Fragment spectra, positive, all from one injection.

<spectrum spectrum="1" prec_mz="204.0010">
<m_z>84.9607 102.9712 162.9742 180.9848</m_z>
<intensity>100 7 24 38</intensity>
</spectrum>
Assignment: Likely inorganic or metal-containing ion. Eluted at 318 s.

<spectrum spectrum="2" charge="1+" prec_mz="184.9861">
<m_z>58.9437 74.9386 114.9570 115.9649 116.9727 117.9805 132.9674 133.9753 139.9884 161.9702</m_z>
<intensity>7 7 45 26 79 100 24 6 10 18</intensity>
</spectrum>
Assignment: Likely inorganic or metal-containing ion. Eluted at 318 s.

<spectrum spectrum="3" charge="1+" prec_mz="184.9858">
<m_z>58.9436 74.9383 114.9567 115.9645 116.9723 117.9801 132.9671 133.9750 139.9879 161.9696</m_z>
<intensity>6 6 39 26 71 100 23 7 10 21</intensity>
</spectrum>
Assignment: Likely inorganic or metal-containing ion. Eluted at 311 s.

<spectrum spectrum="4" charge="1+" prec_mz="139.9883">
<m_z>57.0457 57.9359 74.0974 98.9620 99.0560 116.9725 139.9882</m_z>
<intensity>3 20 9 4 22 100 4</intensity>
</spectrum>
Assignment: Likely inorganic or metal-containing ion. This scan alone may not settle the call. Eluted at 321 s.

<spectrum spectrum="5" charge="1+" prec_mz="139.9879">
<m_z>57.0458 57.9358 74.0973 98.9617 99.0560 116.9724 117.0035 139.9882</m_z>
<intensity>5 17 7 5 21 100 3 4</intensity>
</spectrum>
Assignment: Likely inorganic or metal-containing ion. This scan alone may not settle the call. Eluted at 303 s.

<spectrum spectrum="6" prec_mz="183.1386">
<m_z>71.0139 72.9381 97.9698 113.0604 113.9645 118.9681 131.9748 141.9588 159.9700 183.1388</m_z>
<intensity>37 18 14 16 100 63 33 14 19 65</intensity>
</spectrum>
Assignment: The ion is C11H19O2+. This scan alone may not settle the call. Much of the strong signal is not assigned to this ion. Eluted at 308 s.

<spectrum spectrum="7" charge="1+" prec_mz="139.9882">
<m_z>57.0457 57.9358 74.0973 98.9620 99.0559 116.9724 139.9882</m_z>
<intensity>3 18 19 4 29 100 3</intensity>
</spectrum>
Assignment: Likely inorganic or metal-containing ion. This scan alone may not settle the call. Eluted at 308 s.

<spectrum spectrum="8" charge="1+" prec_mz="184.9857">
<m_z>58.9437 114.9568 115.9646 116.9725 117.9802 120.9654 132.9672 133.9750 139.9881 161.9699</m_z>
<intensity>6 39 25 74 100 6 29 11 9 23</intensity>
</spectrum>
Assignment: Likely inorganic or metal-containing ion. Eluted at 322 s.

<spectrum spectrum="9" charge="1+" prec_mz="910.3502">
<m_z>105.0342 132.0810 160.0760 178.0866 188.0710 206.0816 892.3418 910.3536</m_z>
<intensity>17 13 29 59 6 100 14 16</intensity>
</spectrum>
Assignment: Precursor loses H2O to 892.3418. Small ions: 132.0810 C9H10N+. No formula scored well. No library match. Eluted at 312 s.

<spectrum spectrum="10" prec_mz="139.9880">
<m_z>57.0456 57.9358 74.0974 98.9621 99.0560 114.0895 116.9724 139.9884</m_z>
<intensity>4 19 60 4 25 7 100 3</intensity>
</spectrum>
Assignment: Likely inorganic or metal-containing ion. This scan alone may not settle the call. Eluted at 298 s.

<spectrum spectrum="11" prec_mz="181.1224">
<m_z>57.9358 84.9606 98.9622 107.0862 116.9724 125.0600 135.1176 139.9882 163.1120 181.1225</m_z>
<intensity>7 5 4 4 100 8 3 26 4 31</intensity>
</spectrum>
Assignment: The ion is C11H17O2+. This scan alone may not settle the call. Much of the strong signal is not assigned to this ion. Eluted at 301 s.

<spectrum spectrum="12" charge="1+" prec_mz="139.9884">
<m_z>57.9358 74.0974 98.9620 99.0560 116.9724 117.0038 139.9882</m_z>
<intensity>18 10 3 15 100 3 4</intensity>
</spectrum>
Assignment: Likely inorganic or metal-containing ion. This scan alone may not settle the call. Eluted at 310 s.

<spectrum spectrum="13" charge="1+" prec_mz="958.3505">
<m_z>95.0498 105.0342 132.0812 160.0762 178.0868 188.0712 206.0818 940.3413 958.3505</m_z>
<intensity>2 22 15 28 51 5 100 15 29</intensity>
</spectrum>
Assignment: Precursor loses H2O to 940.3413. Small ions: 132.0812 C9H10N+. No formula scored well. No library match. Eluted at 319 s.

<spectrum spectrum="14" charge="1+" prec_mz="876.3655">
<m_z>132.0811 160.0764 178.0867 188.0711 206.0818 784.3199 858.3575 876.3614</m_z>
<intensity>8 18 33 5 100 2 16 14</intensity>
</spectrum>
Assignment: Precursor loses H2O to 858.3575. Small ions: 132.0811 C9H10N+. No formula scored well. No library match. Eluted at 304 s.

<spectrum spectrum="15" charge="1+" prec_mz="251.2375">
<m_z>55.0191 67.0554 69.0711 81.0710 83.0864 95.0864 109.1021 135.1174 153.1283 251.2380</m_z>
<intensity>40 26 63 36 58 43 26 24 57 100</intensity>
<ann>"" "C5H7+" "C5H9+" "C6H9+" "C6H11+" "C7H11+" "C8H13+" "C10H15+" "C10H17O+" "C17H31O+ precursor"</ann>
</spectrum>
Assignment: Ion C17H31O+, likely [M+H]+ of C17H30O; structure open. Class: Organooxygen compounds. Eluted at 309 s.
Candidates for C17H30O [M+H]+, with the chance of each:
  CCCCCCCCC(=O)C=CC1CCCCC1 (in silico), p=11%
  other, p=89%

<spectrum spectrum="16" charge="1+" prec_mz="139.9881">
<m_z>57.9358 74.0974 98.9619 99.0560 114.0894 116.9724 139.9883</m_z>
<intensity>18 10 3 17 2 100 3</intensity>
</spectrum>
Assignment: Likely inorganic or metal-containing ion. This scan alone may not settle the call. Eluted at 316 s.

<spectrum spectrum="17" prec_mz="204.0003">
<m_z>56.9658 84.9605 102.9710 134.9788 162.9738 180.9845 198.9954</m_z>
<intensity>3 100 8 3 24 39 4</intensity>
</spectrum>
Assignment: Likely inorganic or metal-containing ion. Eluted at 301 s.

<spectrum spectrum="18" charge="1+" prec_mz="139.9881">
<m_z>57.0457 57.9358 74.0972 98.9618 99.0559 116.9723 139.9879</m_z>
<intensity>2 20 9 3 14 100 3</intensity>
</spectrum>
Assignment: Likely inorganic or metal-containing ion. This scan alone may not settle the call. Eluted at 323 s.

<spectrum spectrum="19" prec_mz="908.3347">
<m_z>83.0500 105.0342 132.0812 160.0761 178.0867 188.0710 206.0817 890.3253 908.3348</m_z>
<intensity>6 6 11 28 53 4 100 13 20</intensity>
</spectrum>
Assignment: Precursor loses H2O to 890.3253. Small ions: 132.0812 C9H10N+, 83.0500 C5H7O+. No formula scored well. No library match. Eluted at 298 s.

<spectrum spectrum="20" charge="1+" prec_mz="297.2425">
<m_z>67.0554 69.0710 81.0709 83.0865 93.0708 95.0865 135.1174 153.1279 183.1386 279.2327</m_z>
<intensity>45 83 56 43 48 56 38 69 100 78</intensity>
<ann>"C5H7+" "C5H9+" "C6H9+" "C6H11+" "C7H9+" "C7H11+" "C10H15+" "C10H17O+" "C11H19O2+" "C18H31O2+"</ann>
</spectrum>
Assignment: Likely the lipid FA 18:2;O (C18H32O3, [M+H]+). Eluted at 308 s.

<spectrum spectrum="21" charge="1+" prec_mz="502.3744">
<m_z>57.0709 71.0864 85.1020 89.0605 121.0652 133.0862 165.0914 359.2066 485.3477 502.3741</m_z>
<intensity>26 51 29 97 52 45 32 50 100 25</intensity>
<ann>"C4H9+" "C5H11+" "C6H13+" "" "C8H9O+" "" "C10H13O2+" "C18H31O7+" "C27H49O7+" "C27H52NO7+ precursor"</ann>
</spectrum>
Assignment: Tentatively CCCCCCCCCc1ccc(OCCOCCOCCOCCOCCOCCO)cc1 or a related isomer (C27H48O7, [M+NH4]+). Class: Benzene and substituted derivatives. Eluted at 315 s.
Candidates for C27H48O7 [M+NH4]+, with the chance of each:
  CCCCCCC(C)(C)c1ccc(OCCOCCOCCOCCOCCOCCO)cc1, p=21%
  CCCCCCCCCc1ccc(OCCOCCOCCOCCOCCOCCO)cc1, p=14%
  other, p=65%

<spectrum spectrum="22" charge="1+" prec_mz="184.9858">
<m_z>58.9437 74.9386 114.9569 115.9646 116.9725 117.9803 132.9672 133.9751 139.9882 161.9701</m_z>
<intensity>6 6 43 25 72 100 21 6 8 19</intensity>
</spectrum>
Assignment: Likely inorganic or metal-containing ion. Eluted at 304 s.

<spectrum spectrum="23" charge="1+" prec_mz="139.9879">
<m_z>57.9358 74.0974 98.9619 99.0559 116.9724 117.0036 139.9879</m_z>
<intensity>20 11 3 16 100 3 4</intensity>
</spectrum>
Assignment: Likely inorganic or metal-containing ion. This scan alone may not settle the call. Eluted at 300 s.

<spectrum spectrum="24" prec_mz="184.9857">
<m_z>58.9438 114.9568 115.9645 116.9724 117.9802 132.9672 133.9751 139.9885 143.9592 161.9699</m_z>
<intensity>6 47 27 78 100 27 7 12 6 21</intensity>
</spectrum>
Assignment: Likely inorganic or metal-containing ion. Eluted at 301 s.

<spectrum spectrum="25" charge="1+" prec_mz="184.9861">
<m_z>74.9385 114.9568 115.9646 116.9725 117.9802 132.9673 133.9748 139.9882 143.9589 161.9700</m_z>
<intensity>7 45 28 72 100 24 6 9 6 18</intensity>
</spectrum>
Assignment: Likely inorganic or metal-containing ion. Eluted at 320 s.

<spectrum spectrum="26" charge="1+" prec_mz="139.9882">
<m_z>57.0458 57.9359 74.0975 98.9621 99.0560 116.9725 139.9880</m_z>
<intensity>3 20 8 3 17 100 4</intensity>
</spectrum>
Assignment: Likely inorganic or metal-containing ion. This scan alone may not settle the call. Eluted at 318 s.

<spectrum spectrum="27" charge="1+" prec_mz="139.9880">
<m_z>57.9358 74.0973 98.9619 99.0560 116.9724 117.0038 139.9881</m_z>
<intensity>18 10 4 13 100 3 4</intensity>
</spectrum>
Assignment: Likely inorganic or metal-containing ion. This scan alone may not settle the call. Eluted at 313 s.

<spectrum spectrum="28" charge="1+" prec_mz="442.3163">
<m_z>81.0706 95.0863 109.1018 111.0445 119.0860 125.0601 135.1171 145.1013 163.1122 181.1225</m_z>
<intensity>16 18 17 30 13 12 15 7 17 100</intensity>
<ann>"C6H9+" "C7H11+" "C8H13+" "C6H7O2+" "C9H11+" "C7H9O2+" "C10H15+" "C11H13+" "C11H15O+" "C11H17O2+"</ann>
</spectrum>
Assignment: Best ion formula, uncertain: C24H44NO6+. Eluted at 301 s.

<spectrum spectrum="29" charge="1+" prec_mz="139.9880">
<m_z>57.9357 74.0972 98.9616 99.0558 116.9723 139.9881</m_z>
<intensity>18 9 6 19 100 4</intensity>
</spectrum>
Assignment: Likely inorganic or metal-containing ion. This scan alone may not settle the call. Eluted at 305 s.

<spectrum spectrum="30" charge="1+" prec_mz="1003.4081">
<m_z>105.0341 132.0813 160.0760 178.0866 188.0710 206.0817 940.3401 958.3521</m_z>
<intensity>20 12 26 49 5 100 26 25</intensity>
<ann>"C7H5O+" "C9H10N+" "C10H10NO+" "C10H12NO2+" "C11H10NO2+" "C11H12NO3+" "C50H54NO17+" "C50H56NO18+"</ann>
</spectrum>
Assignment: Ion C52H63N2O18+, likely [M+NH4]+ of C52H59NO18; structure open. Class: Prenol lipids. Eluted at 320 s.
Candidates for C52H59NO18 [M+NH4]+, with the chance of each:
  7-Xylosyltaxol, CC(=O)OC1C(=O)C2(C)C(OC3OCC(O)C(O)C3O)CC3OCC3(OC(C)=O)C2C(OC(=O)c2ccccc2)C2(O)CC(OC(=O)C(O)C(NC(=O)c3ccccc3)c3ccccc3)C(C)=C1C2(C)C, p=14%
  other, p=86%

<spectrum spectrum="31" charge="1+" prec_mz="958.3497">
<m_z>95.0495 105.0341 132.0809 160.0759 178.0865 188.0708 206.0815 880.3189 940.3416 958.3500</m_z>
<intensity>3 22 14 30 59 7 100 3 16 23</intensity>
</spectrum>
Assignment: Precursor loses H2O to 940.3416. Small ions: 132.0809 C9H10N+. No formula scored well. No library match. Eluted at 313 s.

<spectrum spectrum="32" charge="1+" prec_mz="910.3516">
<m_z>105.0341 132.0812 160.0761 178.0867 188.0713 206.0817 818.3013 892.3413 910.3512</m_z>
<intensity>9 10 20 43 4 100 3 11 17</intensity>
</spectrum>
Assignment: Precursor loses H2O to 892.3413. Small ions: 132.0812 C9H10N+. No formula scored well. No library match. Eluted at 306 s.

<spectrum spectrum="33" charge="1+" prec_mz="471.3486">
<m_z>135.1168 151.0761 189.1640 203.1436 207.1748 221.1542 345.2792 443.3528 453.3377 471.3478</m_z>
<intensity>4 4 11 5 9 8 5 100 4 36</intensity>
<ann>"C10H15+" "C9H11O2+" "C14H21+" "C14H19O+" "C14H23O+" "C14H21O2+" "C23H37O2+" "C29H47O3+" "C30H45O3+" "C30H47O4+ precursor"</ann>
</spectrum>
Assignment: Ion C30H47O4+, likely [M+H]+ of C30H46O4; structure open. Eluted at 318 s.
Candidates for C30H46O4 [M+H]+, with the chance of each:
  enoxolone, CC1(C(=O)O)CCC2(C)CCC3(C)C(=CC(=O)C4C5(C)CCC(O)C(C)(C)C5CCC43C)C2C1, p=30%
  Obtusilin, CC1CCC2(C(=O)O)CCC3(C)C(=CC(=O)C4C5(C)CCC(O)C(C)(C)C5CCC43C)C2C1C, p=17%
  CC1(C)CCC2(C(=O)O)CCC3(C)C(=CC(=O)C4C5(C)CCC(O)C(C)(C)C5CCC43C)C2C1, p=9%
  CC(=O)C1=C2CCC3C4(C)CCC(O)C(C)(C)C4CCC3(C)C2(C)CCC12CCC(C)OC2=O, p=5%
  other, p=39%

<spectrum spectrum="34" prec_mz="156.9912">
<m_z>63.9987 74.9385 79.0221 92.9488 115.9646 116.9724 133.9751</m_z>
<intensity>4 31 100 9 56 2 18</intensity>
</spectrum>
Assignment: Likely inorganic or metal-containing ion. Eluted at 321 s.

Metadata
Organism: Carissa bispinosa
Acquired on: Q Exactive
Extract: ethyl acetate (100%)
Material: leaves
Method: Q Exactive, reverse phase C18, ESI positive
Study: sdiv ecometabolomics toydataset
Accession: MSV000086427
